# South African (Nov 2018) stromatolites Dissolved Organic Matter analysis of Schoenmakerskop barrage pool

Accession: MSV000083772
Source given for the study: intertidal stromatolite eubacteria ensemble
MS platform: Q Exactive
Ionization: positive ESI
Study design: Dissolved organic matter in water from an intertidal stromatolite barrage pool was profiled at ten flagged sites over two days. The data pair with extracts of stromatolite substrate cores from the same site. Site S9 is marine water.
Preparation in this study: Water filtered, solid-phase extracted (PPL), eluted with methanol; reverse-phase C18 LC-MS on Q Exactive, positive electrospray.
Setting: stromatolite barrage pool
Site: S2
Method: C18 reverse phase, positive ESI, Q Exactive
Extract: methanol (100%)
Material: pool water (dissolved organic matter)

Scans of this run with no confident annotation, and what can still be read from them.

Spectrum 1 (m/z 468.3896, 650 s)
81.070 12 C6H9+
83.086 5 C6H11+
85.065 9 C5H9O+
85.101 10 C6H13+
89.060 100
93.070 9 C7H9+
95.049 5 C6H7O+
95.085 12 C7H11+
99.044 5 C5H7O2+
105.070 6 C8H9+
107.085 10 C8H11+
109.065 6 C7H9O+
109.101 10 C8H13+
119.086 10 C9H11+
121.101 8
123.080 6 C8H11O+
123.117 7 C9H15+
125.096 8 C8H13O+
131.086 6 C10H11+
133.086 62
133.101 9 C10H13+
135.080 6 C9H11O+
135.117 6 C10H15+
137.096 4 C9H13O+
145.101 7 C11H13+
147.117 6 C11H15+
149.096 5 C10H13O+
159.117 9 C12H15+
161.096 4 C11H13O+
165.127 7 C11H17O+
171.117 5 C13H15+
175.148 4 C13H19+
177.112 19
283.175 49 C12H27O7+
368.350 5
451.364 11 C24H51O7+ loss of NH3
Call: Ion formula probably C24H54NO7+. The call may need more than this one scan.

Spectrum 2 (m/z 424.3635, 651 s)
79.054 3
81.070 8 C6H9+
83.086 5 C6H11+
85.065 4
85.101 10 C6H13+
89.060 100
93.070 7 C7H9+
95.049 4 C6H7O+
95.085 8 C7H11+
97.065 4
105.070 5 C8H9+
107.070 4
107.085 9 C8H11+
109.065 5 C7H9O+
109.101 7 C8H13+
111.080 3
119.085 7 C9H11+
121.101 7
123.080 4
123.117 5 C9H15+
125.096 5 C8H13O+
131.085 4
133.086 77
135.117 5 C10H15+
145.101 6 C11H13+
147.117 4 C11H15+
149.096 3
151.096 5 C6H15O4+
157.100 5 C12H13+
159.117 6 C12H15+
173.132 6 C13H17+
177.112 13
195.123 5 C8H19O5+
239.149 73 C10H23O6+
317.211 7
407.337 13 C22H47O6+ loss of NH3
Call: Tentatively Laureth-5, CCCCCCCCCCCCOCCOCCOCCOCCOCCO or a related isomer (C22H46O6, [M+NH4]+). Likely class: Organooxygen compounds.
Structure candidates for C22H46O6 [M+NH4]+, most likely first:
  Laureth-5, CCCCCCCCCCCCOCCOCCOCCOCCOCCO 0.50
  none of these 0.50

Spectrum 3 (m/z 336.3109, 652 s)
85.101 5 C6H13+
89.060 80
107.070 5 C4H11O3+
133.086 14
151.096 100 C6H15O4+
319.283 3
Call: [M+NH4]+ of C18H38O4; probably Triethylene Glycol Monododecyl Ether, CCCCCCCCCCCCOCCOCCOCCO or a near isomer. Likely class: Organooxygen compounds.
Structure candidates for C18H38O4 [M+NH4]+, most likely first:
  Triethylene Glycol Monododecyl Ether, CCCCCCCCCCCCOCCOCCOCCO 0.72
  2-[2-[2-(10-methylundecoxy)ethoxy]ethoxy]ethanol, CC(C)CCCCCCCCCOCCOCCOCCO 0.06
  2-[2-[2-(3-methylundecoxy)ethoxy]ethoxy]ethanol, CCCCCCCCC(C)CCOCCOCCOCCO 0.05
  2-[2-[2-(9-methylundecoxy)ethoxy]ethoxy]ethanol, CCC(C)CCCCCCCCOCCOCCOCCO 0.04
  2-[2-[2-(5-methylundecoxy)ethoxy]ethoxy]ethanol, CCCCCCC(C)CCCCOCCOCCOCCO 0.03
  none of these 0.10

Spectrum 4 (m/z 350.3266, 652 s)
85.101 58 C6H13+
87.044 4 C4H7O2+
89.060 68
99.117 6 C7H15+
107.070 5 C4H11O3+
113.132 5 C8H17+
127.148 2
133.086 22
151.096 100 C6H15O4+
185.154 2
333.300 27 C19H41O4+ loss of NH3
Call: Tentatively 2-[2-(2-tridecoxyethoxy)ethoxy]ethanol, CCCCCCCCCCCCCOCCOCCOCCO or a related isomer (C19H40O4, [M+NH4]+). Likely class: Organooxygen compounds.
Structure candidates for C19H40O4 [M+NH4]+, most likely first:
  2-[2-(2-tridecoxyethoxy)ethoxy]ethanol, CCCCCCCCCCCCCOCCOCCOCCO 0.57
  none of these 0.43

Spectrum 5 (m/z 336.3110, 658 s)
79.054 6 C6H7+
81.070 15 C6H9+
83.086 24 C6H11+
85.065 13 C5H9O+
85.101 18 C6H13+
89.060 100
93.070 16 C7H9+
95.049 11 C6H7O+
95.085 21 C7H11+
97.065 9 C6H9O+
97.101 7 C7H13+
105.070 6 C8H9+
107.070 7 C4H11O3+
107.086 14 C8H11+
109.065 10 C7H9O+
109.101 15 C8H13+
113.096 6 C7H13O+
119.086 8 C9H11+
121.101 13
123.117 6 C9H15+
133.086 31
133.101 6 C10H13+
135.117 5 C10H15+
145.101 8
147.117 8 C11H15+
151.097 71 C6H15O4+
161.132 6 C12H17+
165.127 35 C11H17O+
207.175 6
219.137 7
269.226 5
301.217 5
304.197 5
304.233 27
319.228 6
319.286 12
Call: [M+NH4]+ of C18H38O4; probably Triethylene Glycol Monododecyl Ether, CCCCCCCCCCCCOCCOCCOCCO or a near isomer.
Structure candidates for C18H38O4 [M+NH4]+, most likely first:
  Triethylene Glycol Monododecyl Ether, CCCCCCCCCCCCOCCOCCOCCO 0.74
  2-[2-[2-(3-methylundecoxy)ethoxy]ethoxy]ethanol, CCCCCCCCC(C)CCOCCOCCOCCO 0.03
  none of these 0.23

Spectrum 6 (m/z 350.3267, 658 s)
85.101 29 C6H13+
89.060 78
99.117 2
107.070 6 C4H11O3+
133.086 16
151.096 100 C6H15O4+
233.154 3
234.157 8
333.300 9 C19H41O4+ loss of NH3
Call: Tentatively 2-[2-(2-tridecoxyethoxy)ethoxy]ethanol, CCCCCCCCCCCCCOCCOCCOCCO or a related isomer (C19H40O4, [M+NH4]+). Likely class: Organooxygen compounds.
Structure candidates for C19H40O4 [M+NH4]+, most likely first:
  2-[2-(2-tridecoxyethoxy)ethoxy]ethanol, CCCCCCCCCCCCCOCCOCCOCCO 0.57
  none of these 0.43

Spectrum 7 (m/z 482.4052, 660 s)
81.070 7 C6H9+
85.065 3
85.101 21 C6H13+
87.044 3
89.060 100
93.070 6 C7H9+
95.049 4
95.086 8 C7H11+
97.101 3
99.117 3
105.070 3
107.070 3
107.085 7 C8H11+
109.064 3
109.101 7 C8H13+
111.080 4
113.133 3
119.085 6 C9H11+
121.101 6
123.080 4
125.096 4
127.112 3
133.086 66
135.117 4
145.101 4
147.117 3
157.101 3
159.117 5 C12H15+
171.117 3
177.112 23
183.211 3
195.121 3
227.201 19 C14H27O2+
239.148 3
283.175 35 C12H27O7+
465.378 14 C25H53O7+ loss of NH3
Call: Likely formula C25H52O7 ([M+NH4]+, ion C25H56NO7+).
Structure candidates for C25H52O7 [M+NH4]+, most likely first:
  CCCCCCCCCCCCCOCCOCCOCCOCCOCCOCCO 0.13
  CCCCCCCCCCCC(C)OCCOCCOCCOCCOCCOCCO (in silico) 0.07
  none of these 0.80

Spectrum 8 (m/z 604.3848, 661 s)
81.070 4
87.044 35 C4H7O2+
93.070 3
95.049 6 C6H7O+
95.085 2
105.070 3
107.086 4
119.085 3
121.065 17 C8H9O+
125.096 2
133.101 3
147.117 3
159.117 2
161.096 3
163.075 12 C10H11O2+
173.132 2
177.127 100 C12H17O+
207.102 55 C12H15O3+
219.138 7 C14H19O2+
263.164 60 C16H23O3+
475.232 3
572.417 5
Call: Likely Cc1cc(CCC(=O)OCCOCCOCCOC(=O)CCc2cc(C)c(O)c(C(C)(C)C)c2)cc(C(C)(C)C)c1O (C34H50O8, [M+NH4]+). Likely class: Benzene and substituted derivatives.
Structure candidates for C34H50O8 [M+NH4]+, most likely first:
  Cc1cc(CCC(=O)OCCOCCOCCOC(=O)CCc2cc(C)c(O)c(C(C)(C)C)c2)cc(C(C)(C)C)c1O 0.82
  none of these 0.18

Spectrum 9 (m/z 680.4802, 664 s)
327.078 12 C18H16O4P+
383.141 31 C22H24O4P+
439.203 56 C26H32O4P+
495.266 100 C30H40O4P+
551.328 52 C34H48O4P+
607.391 56 C38H56O4P+ loss of C4H11N
663.453 35 C42H64O4P+ loss of NH3
Call: Likely Tris(2,4-di-tert-butylphenyl)phosphate, CC(C)(C)c1ccc(OP(=O)(Oc2ccc(C(C)(C)C)cc2C(C)(C)C)Oc2ccc(C(C)(C)C)cc2C(C)(C)C)c(C(C)(C)C)c1 (C42H63O4P, [M+NH4]+). Likely class: Organic phosphoric acids and derivatives.
Structure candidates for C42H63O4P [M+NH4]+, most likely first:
  Tris(2,4-di-tert-butylphenyl)phosphate, CC(C)(C)c1ccc(OP(=O)(Oc2ccc(C(C)(C)C)cc2C(C)(C)C)Oc2ccc(C(C)(C)C)cc2C(C)(C)C)c(C(C)(C)C)c1 0.84
  none of these 0.16

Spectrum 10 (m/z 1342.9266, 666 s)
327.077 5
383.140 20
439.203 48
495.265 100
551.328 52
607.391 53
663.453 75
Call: Ion formula probably C84H130NO8P2+. This ion alone may not settle the call. Some main peaks are unassigned, so the spectrum may be mixed.

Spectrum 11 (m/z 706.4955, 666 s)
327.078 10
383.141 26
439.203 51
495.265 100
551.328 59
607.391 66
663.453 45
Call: Tentative formulas, best first: C44H69NO4P+ 0.10.

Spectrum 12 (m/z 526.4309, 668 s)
81.070 18 C6H9+
85.101 17 C6H13+
87.044 7 C4H7O2+
89.060 100
93.070 20 C7H9+
95.049 10 C6H7O+
95.085 21 C7H11+
105.070 16 C8H9+
107.085 23 C8H11+
109.065 12 C7H9O+
109.101 10 C8H13+
119.085 20 C9H11+
121.101 8
123.081 7 C8H11O+
123.873 6
125.096 6 C8H13O+
131.086 9 C10H11+
133.086 69
133.101 13 C10H13+
143.085 6 C11H11+
145.101 17 C11H13+
147.117 19 C11H15+
149.096 13 C10H13O+
151.111 6 C10H15O+
157.101 13 C12H13+
159.117 17 C12H15+
165.128 12 C11H17O+
169.101 9 C13H13+
177.112 16
211.149 7 C16H19+
213.164 7 C16H21+
221.137 9
327.201 15 C14H31O8+
367.113 7
472.948 6
509.406 22 C27H57O8+ loss of NH3
Call: Likely formula C27H56O8 ([M+NH4]+, ion C27H60NO8+). Likely class: Organooxygen compounds. A better scan would help confirm this.
Structure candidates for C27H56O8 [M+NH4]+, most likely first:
  CCCCCCCCCCCCCOCCOCCOCCOCCOCCOCCOCCO 0.17
  CCCCCCCCCCCC(C)OCCOCCOCCOCCOCCOCCOCCO (in silico) 0.09
  none of these 0.74

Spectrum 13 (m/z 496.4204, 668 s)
81.070 6 C6H9+
83.086 7 C6H11+
85.101 7 C6H13+
87.044 4
89.060 100
93.070 4 C7H9+
95.085 4 C7H11+
97.101 5 C7H13+
105.070 4 C8H9+
107.071 4
107.086 5 C8H11+
109.064 4 C7H9O+
109.101 4
117.055 21 C5H9O3+
119.085 4 C9H11+
121.101 4
123.878 2
125.096 3
133.086 72
135.116 5 C10H15+
137.960 3
145.101 5 C11H13+
173.134 3
177.112 10
183.117 3
195.122 5 C8H19O5+
230.177 3
239.149 59 C10H23O6+
253.103 3
265.188 3
283.177 3
Call: Tentatively 3,6,9,12,15,18-Hexaoxadotriacontan-1-ol, CCCCCCCCCCCCCCOCCOCCOCCOCCOCCOCCO or a related isomer (C26H54O7, [M+NH4]+). Likely class: Organooxygen compounds.
Structure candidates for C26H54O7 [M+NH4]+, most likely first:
  3,6,9,12,15,18-Hexaoxadotriacontan-1-ol, CCCCCCCCCCCCCCOCCOCCOCCOCCOCCOCCO 0.53
  none of these 0.47

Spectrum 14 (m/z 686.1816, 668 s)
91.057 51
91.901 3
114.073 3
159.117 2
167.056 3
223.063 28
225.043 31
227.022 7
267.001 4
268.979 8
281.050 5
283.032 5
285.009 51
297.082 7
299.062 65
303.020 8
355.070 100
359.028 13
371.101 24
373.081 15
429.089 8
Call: Likely siloxane background ion.

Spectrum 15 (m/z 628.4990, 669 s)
81.070 9 C6H9+
83.086 6 C6H11+
85.101 35 C6H13+
87.044 6 C4H7O2+
89.060 100 C4H9O2+
91.058 8
93.070 12 C7H9+
95.049 6 C6H7O+
95.086 8 C7H11+
97.101 9 C7H13+
99.117 8 C7H15+
103.075 8 C5H11O2+
105.070 7 C8H9+
107.049 7 C7H7O+
107.085 7 C8H11+
109.101 9 C8H13+
111.117 9 C8H15+
117.091 13 C6H13O2+
119.085 7 C9H11+
131.086 6 C10H11+
131.106 8 C7H15O2+
133.086 31 C6H13O3+
133.101 12 C10H13+
145.101 7 C11H13+
147.102 7 C7H15O3+
147.116 10 C11H15+
149.060 7 C9H9O2+
157.101 8 C12H13+
159.116 8 C12H15+
161.133 6 C12H17+
173.132 7 C13H17+
177.112 8 C8H17O4+
221.079 6
257.247 13 C16H33O2+
299.062 6
620.593 7
Call: Likely formula C32H66O10 ([M+NH4]+, ion C32H70NO10+). Likely class: Organooxygen compounds.
Structure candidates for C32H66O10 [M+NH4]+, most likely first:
  CCCCCCCCCCCCCCOCCOCCOCCOCCOCCOCCOCCOCCOCCO 0.30
  CCCCCCCCCCCCOCC(CC)OCCOCCOCCOCCOCCOCCOCCOCCO 0.09
  none of these 0.61

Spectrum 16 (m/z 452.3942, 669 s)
81.070 8 C6H9+
83.086 6 C6H11+
85.065 5 C5H9O+
85.101 13 C6H13+
89.060 100
95.086 9 C7H11+
97.065 4 C6H9O+
97.101 7 C7H13+
103.075 5 C5H11O2+
107.070 8 C4H11O3+
107.085 7 C8H11+
109.101 6 C8H13+
111.956 5
117.055 84 C5H9O3+
119.086 4 C9H11+
125.096 5 C8H13O+
133.086 43
135.117 7 C10H15+
137.096 6 C9H13O+
147.117 6 C11H15+
148.120 5
149.094 5
150.078 5
151.097 9 C6H15O4+
159.117 8 C12H15+
161.081 8 C7H13O4+
161.132 5 C12H17+
177.112 11
187.147 4
195.122 88 C8H19O5+
227.143 4
239.148 6 C10H23O6+
245.817 6
257.247 5
267.143 8
435.370 5
Call: Tentatively CCCCCCCCCCCCCCOCCOCCOCCOCCOCCO or a related isomer (C24H50O6, [M+NH4]+). Likely class: Organooxygen compounds.
Structure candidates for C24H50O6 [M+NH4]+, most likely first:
  CCCCCCCCCCCCCCOCCOCCOCCOCCOCCO 0.27
  none of these 0.73
